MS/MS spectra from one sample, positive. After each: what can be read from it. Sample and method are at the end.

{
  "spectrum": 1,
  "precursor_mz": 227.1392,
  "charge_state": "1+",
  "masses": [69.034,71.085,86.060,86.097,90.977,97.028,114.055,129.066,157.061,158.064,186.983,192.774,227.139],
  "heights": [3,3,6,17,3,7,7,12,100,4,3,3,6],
  "label": ["","","C4H8NO+ loss of C7H11NO2","C5H12N+ loss of C6H7NO3","","C5H5O2+ loss of C6H14N2O","C5H8NO2+ loss of C6H11NO","C5H9N2O2+ loss of C6H10O","C6H9N2O3+ loss of C5H10","","","","precursor"]
}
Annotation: [M+H]+ of C11H18N2O3; best candidate, uncertain: pentobarbital, CCCC(C)C1(CC)C(=O)NC(=O)NC1=O. RT 176 s.
Chance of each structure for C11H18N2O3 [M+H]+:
pentobarbital, CCCC(C)C1(CC)C(=O)NC(=O)NC1=O, p=0.60
Amobarbital, CCC1(CCC(C)C)C(=O)N=C(O)NC1=O, p=0.14
5-ethyl-5-pentan-3-yl-1,3-diazinane-2,4,6-trione, CCC(CC)C1(CC)C(=O)NC(=O)NC1=O, p=0.08
not listed, p=0.18

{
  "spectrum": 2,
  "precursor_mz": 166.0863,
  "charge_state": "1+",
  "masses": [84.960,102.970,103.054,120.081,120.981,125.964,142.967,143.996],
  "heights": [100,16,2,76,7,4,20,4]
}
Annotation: Ion formula C9H12NO2+; adduct and structure open. Some main peaks are unassigned, so the spectrum may be mixed. RT 177 s.

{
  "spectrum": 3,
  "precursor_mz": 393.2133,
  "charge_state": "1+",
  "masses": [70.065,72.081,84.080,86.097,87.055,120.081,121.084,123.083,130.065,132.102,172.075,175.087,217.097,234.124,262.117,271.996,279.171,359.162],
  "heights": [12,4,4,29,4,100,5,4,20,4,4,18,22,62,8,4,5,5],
  "label": ["C4H8N+","C4H10N+","C5H10N+","C5H12N+","C3H7N2O+","C8H10N+","","","C9H8N+","C6H14NO2+","C11H10NO+","C10H11N2O+","C12H13N2O2+ loss of C7H16N2O3","C12H16N3O2+ loss of C7H13NO3","","","C15H23N2O3+ loss of C4H6N2O2",""]
}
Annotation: [M+H]+ of C19H28N4O5; a weak lead is Asn-Phe-Leu, CC(C)CC(NC(=O)C(Cc1ccccc1)NC(=O)C(N)CC(N)=O)C(=O)O or something close to it. Class: Polypeptides. RT 178 s.
Chance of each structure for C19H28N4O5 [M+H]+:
Asn-Phe-Leu, CC(C)CC(NC(=O)C(Cc1ccccc1)NC(=O)C(N)CC(N)=O)C(=O)O, p=0.32
Asn-Phe-Ile, CCC(C)C(NC(=O)C(Cc1ccccc1)NC(=O)C(N)CC(N)=O)C(=O)O, p=0.09
not listed, p=0.59

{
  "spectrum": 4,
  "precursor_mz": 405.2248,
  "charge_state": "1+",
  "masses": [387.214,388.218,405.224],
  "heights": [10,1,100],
  "label": ["C21H32NaO5+ loss of H2O","","precursor"]
}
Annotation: C21H34NaO6+; most likely C21H34O6 as [M+Na]+. No structure assigned. RT 179 s.
Chance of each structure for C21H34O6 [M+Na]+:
Sarcostin, CC(O)C1(O)CCC2(O)C3(O)CC=C4CC(O)CCC4(C)C3CC(O)C12C, p=0.16
CC(O)C1(O)CCC2(O)C3CC=C4CC(O)CCC4(C)C3C(O)C2(O)C1C, p=0.03
not listed, p=0.81

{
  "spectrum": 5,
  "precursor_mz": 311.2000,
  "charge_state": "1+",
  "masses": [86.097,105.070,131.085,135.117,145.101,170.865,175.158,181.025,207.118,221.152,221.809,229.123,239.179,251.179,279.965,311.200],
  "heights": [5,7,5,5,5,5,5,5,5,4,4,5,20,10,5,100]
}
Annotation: Precursor loses C2H4O2 to 251.179. Small ions: 145.101 C11H13+, 135.117 C10H15+, 105.070 C8H9+, 86.097 C5H12N+. RT 179 s.

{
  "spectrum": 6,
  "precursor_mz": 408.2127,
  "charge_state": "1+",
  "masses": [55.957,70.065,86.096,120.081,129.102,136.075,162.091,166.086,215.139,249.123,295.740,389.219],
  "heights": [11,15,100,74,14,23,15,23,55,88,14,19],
  "label": ["","C4H8N+","C5H12N+","C8H10N+","C6H13N2O+","C8H10NO+","C10H12NO+","C9H12NO2+","C10H19N2O3+ loss of C10H11NO3","C13H17N2O3+ loss of C7H13NO3","",""]
}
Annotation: C20H30N3O6+; most likely C20H29N3O6 as [M+H]+. No structure assigned. RT 180 s.
Chance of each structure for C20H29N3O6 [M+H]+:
Glu-Ile-Phe, CCC(C)C(NC(=O)C(N)CCC(=O)O)C(=O)NC(Cc1ccccc1)C(=O)O, p=0.06
Leu-Glu-Phe, CC(C)CC(N)C(=O)NC(CCC(=O)O)C(=O)NC(Cc1ccccc1)C(=O)O, p=0.04
COC(=O)CC(NC(=O)C(N)CC(C)C)C(=O)NC(Cc1ccccc1)C(=O)O (in silico), p=0.03
not listed, p=0.87

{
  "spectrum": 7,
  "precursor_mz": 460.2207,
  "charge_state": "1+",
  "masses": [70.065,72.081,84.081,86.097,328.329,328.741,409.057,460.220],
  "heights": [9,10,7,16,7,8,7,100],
  "label": ["C4H8N+","C4H10N+","C5H10N+","C5H12N+","","","","precursor"]
}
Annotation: [M+Na]+ of C25H31N3O4; a weak lead is Dicoumaroyl Spermidine, O=C(C=Cc1ccc(O)cc1)NCCCCNCCCNC(=O)C=Cc1ccc(O)cc1 or something close to it. This ion alone may not settle the call. RT 182 s.

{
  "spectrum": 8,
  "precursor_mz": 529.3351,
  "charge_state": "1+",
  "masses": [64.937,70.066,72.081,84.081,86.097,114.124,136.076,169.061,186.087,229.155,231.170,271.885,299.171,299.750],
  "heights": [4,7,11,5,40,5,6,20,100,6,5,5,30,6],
  "label": ["","C4H8N+","C4H10N+","C5H10N+","C5H12N+","","C8H10NO+","C7H9N2O3+","C7H12N3O3+","C11H21N2O3+","C11H23N2O3+","","C13H23N4O4+",""]
}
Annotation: Best ion formula, uncertain: C24H45N6O7+. RT 183 s.

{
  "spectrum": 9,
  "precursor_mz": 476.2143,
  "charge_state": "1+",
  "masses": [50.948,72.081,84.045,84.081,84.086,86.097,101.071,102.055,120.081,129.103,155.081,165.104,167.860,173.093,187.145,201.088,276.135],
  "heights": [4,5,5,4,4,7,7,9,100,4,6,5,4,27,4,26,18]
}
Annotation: Small ions: 155.081 C7H11N2O2+, 120.081 C8H10N+, 102.055 C4H8NO2+, 101.071 C4H9N2O+, 86.097 C5H12N+, 84.045 C4H6NO+. RT 186 s.

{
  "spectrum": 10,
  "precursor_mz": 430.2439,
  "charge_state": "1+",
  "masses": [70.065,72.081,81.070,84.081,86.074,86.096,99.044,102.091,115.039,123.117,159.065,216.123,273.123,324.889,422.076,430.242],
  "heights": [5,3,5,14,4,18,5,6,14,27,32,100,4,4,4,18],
  "label": ["C4H8N+","","C6H9+","C5H10N+","","C5H12N+","C5H7O2+","C5H12NO+","C5H7O3+","C9H15+","C7H11O4+","C10H18NO4+","","","","precursor"]
}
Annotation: Best ion formula, uncertain: C21H36NO8+. RT 188 s.
Chance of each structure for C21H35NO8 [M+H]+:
CC1(C)CC(OC(=O)CCCC(=O)O)CC(C)(C)N1CCOC(=O)CCCC(=O)O (in silico), p=0.14
not listed, p=0.86

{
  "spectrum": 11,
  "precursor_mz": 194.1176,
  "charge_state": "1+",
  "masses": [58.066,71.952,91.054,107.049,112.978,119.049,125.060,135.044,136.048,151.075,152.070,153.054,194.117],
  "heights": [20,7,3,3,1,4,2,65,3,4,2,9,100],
  "label": ["C3H8N+ loss of C8H8O2","","C7H7+ loss of C4H9NO2","C7H7O+ loss of C4H9NO","","C8H7O+ loss of C3H9NO","","C8H7O2+ loss of C3H9N","","C9H11O2+ loss of C2H5N","","","precursor"]
}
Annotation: [M]+ of C11H16NO2; best candidate, uncertain: (4-carboxyphenyl)methyl-trimethylazanium, C[N+](C)(C)Cc1ccc(C(=O)O)cc1. RT 188 s.
Chance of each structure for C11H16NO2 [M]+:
(4-carboxyphenyl)methyl-trimethylazanium, C[N+](C)(C)Cc1ccc(C(=O)O)cc1, p=0.55
(3-carboxyphenyl)methyl-trimethylazanium, C[N+](C)(C)Cc1cccc(C(=O)O)c1, p=0.06
not listed, p=0.39

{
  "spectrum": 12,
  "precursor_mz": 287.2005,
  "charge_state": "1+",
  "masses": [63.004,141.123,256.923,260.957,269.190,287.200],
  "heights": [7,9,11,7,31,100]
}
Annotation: C19H27O2+; most likely C19H26O2 as [M+H]+. No structure assigned. RT 190 s.

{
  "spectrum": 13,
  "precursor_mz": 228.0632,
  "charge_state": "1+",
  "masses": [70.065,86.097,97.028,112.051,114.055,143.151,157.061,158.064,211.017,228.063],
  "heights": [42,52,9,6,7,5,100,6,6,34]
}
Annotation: Ion formula C11H11NNaO3+; adduct and structure open. This ion alone may not settle the call. Some main peaks are unassigned, so the spectrum may be mixed. RT 192 s.

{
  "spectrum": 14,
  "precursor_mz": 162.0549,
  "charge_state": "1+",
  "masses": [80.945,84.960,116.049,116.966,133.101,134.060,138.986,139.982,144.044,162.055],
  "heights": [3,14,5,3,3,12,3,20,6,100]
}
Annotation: C9H8NO2+; most likely C9H7NO2 as [M+H]+. No structure assigned. RT 192 s.

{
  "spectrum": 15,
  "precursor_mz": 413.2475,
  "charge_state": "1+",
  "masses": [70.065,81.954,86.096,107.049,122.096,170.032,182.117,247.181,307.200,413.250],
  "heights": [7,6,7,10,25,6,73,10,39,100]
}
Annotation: Small ions: 122.096 C8H12N+, 107.049 C7H7O+, 86.096 C5H12N+, 70.065 C4H8N+. RT 194 s.

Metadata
Organism: Rattus norvegicus
Mass spectrometer: Q Exactive
Sample: extract: 50% MeOH; method: C18 reverse phase, positive mode, Q Exactive; setting: site NY; material: cecum
Project: CMI - SEED - Cecum Metabolomics
Tags: rat, cecum, SEED, CMI
